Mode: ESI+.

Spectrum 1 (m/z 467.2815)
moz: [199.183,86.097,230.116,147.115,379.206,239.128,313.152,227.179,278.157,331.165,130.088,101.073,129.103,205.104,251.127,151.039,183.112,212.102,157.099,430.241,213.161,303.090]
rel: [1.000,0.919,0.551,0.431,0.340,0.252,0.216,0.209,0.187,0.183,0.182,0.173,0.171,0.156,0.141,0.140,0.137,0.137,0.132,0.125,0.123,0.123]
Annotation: Best ion formula, uncertain: C21H40N4NaO6+. Another ion of the same compound would help confirm this. Retention time: 2.9 min.
Assigned peaks: 379.206 = C19H32NaO6+ loss of C2H8N4; 331.165 = C13H23N4O6+; 205.104 = C16H13+; 199.183 = C11H23N2O+; 151.039 = C8H7O3+; 130.088 = C6H12NO2+; 129.103 = C6H13N2O+; 101.073 = C4H9N2O+; 86.097 = C5H12N+

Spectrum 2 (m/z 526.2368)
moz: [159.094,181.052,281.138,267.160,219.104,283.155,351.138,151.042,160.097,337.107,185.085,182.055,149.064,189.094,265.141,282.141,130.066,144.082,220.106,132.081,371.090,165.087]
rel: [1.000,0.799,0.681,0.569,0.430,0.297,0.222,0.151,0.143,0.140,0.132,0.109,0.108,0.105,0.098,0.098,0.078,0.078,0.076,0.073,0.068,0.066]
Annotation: Best ion formula, uncertain: C26H32N5O7+. This scan alone may not settle the call. Retention time: 3.2 min.
Assigned peaks: 265.141 = C10H21N2O6+; 219.104 = C13H15O3+; 165.087 = C5H13N2O4+; 159.094 = C10H11N2+; 144.082 = C10H10N+; 132.081 = C9H10N+; 130.066 = C9H8N+

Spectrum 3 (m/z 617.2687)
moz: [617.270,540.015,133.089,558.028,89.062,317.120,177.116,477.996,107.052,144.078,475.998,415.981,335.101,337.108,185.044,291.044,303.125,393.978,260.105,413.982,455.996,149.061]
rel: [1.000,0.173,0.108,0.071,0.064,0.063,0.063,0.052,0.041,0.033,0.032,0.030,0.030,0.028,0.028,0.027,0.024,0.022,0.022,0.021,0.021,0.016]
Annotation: By mass alone: 89.062 C4H9O2+. Retention time: 4.1 min.

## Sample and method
Organism or sample type: Homo sapiens
MS platform: maXis
Study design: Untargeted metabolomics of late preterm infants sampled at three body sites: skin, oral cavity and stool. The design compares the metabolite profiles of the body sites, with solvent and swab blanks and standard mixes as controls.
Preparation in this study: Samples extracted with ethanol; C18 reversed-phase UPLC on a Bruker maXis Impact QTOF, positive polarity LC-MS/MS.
Clinical group: healthy late preterm infant
Method: C18 RP-UPLC maXis Impact positive mode
Material: oral cavity swab
Keywords: SEED, untargeted metabolomics, skin, fecal, oral
